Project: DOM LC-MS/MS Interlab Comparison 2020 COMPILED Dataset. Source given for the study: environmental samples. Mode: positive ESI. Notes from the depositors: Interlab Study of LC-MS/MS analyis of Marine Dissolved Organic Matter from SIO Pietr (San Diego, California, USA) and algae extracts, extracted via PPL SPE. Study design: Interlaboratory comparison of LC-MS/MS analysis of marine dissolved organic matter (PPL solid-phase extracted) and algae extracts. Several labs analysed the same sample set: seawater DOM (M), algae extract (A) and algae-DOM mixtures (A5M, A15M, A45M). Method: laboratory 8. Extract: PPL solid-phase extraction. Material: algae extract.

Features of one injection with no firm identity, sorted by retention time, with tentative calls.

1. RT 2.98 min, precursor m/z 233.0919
159.1167|2, 168.1008|1, 215.0814|34 "C12H11N2O2+", 233.0919|100 "precursor"
Assignment: C12H13N2O3+; most likely C12H12N2O3 as [M+H]+. No structure assigned.

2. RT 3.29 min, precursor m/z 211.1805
71.0499|4, 93.0703|4 "C7H9+", 95.0497|7 "C6H7O+", 95.0860|2, 99.0445|26, 107.0858|2, 109.0651|8 "C7H9O+", 109.0764|19 "C6H9N2+", 109.1015|2, 123.0806|2
128.9509|3, 133.1014|4 "C10H13+", 135.0805|10, 146.9613|2, 151.0754|3, 151.1117|7 "C10H15O+", 153.0911|3, 169.1223|11, 175.1115|6, 179.1066|2
193.1223|4, 193.1700|100 "C12H21N2+", 211.1805|98 "precursor"
Assignment: C12H23N2O+; most likely C12H22N2O as [M+H]+. No structure assigned.

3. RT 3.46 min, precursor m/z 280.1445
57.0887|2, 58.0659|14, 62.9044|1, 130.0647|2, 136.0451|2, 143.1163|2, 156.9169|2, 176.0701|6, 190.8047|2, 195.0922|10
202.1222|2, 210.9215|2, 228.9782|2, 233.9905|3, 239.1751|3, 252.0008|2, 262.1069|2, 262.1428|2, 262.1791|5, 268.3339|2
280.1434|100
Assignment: Composition C17H18N3O+; not identified further. This scan alone may not settle the call.

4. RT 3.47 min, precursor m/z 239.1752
57.0706|3 "C4H9+", 59.0498|3 "C3H7O+", 61.0298|2, 61.0546|2, 70.0658|13 "C4H8N+", 71.0499|13 "C4H7O+", 81.0703|3 "C6H9+", 88.0761|9 "C4H10NO+", 89.0601|6, 105.0337|3 "C7H5O+"
109.1014|3 "C8H13+", 110.0602|3 "C6H8NO+", 119.0855|2 "C9H11+", 124.1121|5 "C8H14N+", 132.9820|2, 133.0858|4, 133.1009|3 "C10H13+", 137.0959|3 "C9H13O+", 152.0705|2 "C8H10NO2+", 152.1069|11 "C9H14NO+"
156.0357|3, 161.0959|4 "C11H13O+", 162.8465|3, 163.0749|5, 179.1064|6 "C11H15O2+", 180.1380|3 "C11H18NO+", 207.1019|2, 208.1328|4 "C12H18NO2+", 218.0759|2, 221.1172|6
221.1276|3, 221.1645|9 "C13H21N2O+", 222.1490|3 "C13H20NO2+", 224.8284|2, 239.1751|100 "precursor"
Assignment: Ion formula probably C13H23N2O2+.

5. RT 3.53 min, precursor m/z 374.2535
71.0500|5 "C4H7O+", 74.0970|6 "C4H12N+", 88.0762|98 "C4H10NO+", 112.0760|7 "C6H10NO+", 114.0919|6 "C6H12NO+", 130.0863|6 "C6H12NO2+", 156.1019|27 "C8H14NO2+", 174.1126|37 "C8H16NO3+", 190.0442|6, 220.9078|12
220.9260|19, 220.9407|15, 220.9517|18, 220.9617|8, 284.1845|8, 292.9595|5, 302.1959|21 "C15H28NO5+", 356.2425|12, 363.8512|6, 371.2881|5
374.2541|100 "precursor"
Assignment: Ion formula probably C19H36NO6+.

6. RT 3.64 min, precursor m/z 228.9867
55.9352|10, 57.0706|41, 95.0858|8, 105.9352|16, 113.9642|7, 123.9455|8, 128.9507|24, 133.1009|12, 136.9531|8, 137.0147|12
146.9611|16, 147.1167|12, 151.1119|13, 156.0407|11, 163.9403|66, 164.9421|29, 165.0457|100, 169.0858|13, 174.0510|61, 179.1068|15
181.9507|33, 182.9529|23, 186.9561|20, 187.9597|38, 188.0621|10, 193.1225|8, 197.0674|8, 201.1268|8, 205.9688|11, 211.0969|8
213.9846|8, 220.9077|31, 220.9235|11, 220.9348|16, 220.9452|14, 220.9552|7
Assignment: No confident match or formula.

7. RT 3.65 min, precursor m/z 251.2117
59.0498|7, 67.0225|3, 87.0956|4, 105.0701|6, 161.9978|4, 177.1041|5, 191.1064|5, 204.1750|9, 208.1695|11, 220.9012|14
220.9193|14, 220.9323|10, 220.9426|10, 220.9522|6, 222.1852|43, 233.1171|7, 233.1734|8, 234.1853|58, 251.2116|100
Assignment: Losses from the precursor: NH3 to 234.1853. Tentative formulas, best first: C15H27N2O+, score 0.92. The first would be C15H26N2O as [M+H]+. If C15H27N2O+: main product ions: 234.1853 C15H24NO+, 222.1852 C14H24NO+, 208.1695 C13H22NO+, 204.1750 C14H22N+, 105.0701 C8H9+, 59.0498 C3H7O+.

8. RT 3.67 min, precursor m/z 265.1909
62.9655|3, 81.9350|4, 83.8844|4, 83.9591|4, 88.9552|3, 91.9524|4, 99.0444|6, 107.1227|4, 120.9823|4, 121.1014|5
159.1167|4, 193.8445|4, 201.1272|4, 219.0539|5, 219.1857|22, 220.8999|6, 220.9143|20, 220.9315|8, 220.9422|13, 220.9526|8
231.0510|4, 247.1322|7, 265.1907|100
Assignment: Losses from the precursor: CH2O2 to 219.1857. Small ions: 159.1167 C12H15+, 121.1014 C9H13+, 99.0444 C5H7O2+.

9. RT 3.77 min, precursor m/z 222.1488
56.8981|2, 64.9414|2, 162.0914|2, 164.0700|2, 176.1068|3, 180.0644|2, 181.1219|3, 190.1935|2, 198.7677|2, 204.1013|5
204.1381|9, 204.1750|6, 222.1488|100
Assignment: Composition C13H20NO2+; not identified further.

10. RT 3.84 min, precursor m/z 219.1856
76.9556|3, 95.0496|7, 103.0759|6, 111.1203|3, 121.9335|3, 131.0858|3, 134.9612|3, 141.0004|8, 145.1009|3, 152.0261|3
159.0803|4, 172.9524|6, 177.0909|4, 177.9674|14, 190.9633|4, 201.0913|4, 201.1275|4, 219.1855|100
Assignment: Small ions: 131.0858 C10H11+.

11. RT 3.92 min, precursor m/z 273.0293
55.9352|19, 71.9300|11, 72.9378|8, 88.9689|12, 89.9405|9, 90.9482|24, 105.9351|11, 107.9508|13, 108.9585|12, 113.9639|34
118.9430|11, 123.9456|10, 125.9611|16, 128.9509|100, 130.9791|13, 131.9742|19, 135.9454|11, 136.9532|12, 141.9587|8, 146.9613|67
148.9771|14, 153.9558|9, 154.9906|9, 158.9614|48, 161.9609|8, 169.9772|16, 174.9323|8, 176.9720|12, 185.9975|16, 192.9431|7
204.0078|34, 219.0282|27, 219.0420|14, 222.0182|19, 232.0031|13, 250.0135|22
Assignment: Likely inorganic or metal-containing ion.

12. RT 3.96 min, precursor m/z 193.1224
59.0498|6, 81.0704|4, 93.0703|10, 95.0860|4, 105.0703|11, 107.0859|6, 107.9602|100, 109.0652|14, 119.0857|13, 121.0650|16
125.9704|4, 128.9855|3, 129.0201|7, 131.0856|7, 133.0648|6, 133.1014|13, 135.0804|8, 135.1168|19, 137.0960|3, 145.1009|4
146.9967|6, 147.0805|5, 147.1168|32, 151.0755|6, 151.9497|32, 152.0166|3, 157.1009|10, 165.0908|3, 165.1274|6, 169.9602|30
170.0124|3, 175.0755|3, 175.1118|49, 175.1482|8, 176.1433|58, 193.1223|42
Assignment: Composition C12H17O2+; not identified further.

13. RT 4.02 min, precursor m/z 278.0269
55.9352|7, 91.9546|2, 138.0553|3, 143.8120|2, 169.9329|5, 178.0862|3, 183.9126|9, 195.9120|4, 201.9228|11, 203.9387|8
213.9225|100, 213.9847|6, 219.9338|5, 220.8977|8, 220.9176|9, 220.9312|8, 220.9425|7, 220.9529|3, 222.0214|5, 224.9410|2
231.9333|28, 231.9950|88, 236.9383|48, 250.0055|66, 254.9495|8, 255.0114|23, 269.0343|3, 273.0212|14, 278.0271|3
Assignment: Likely inorganic or metal-containing ion.

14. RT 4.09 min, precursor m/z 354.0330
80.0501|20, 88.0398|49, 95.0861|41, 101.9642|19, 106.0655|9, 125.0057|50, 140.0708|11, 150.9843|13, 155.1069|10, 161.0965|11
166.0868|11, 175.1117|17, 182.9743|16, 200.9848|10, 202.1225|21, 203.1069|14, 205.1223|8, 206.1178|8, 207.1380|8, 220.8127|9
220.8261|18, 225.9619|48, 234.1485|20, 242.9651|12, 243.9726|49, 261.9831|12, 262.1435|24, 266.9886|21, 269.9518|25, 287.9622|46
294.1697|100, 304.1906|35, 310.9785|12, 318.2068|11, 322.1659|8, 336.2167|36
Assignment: Likely inorganic or metal-containing ion. This scan alone may not settle the call.

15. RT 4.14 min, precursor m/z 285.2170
55.0122|1, 99.0920|8 "C5H11N2+", 99.8961|1, 123.1166|1 "C9H15+", 123.9744|1, 235.8765|1, 239.2116|5 "C14H27N2O+", 276.9091|1, 285.2170|100 "precursor"
Assignment: C15H29N2O3+; most likely C15H28N2O3 as [M+H]+. No structure assigned.
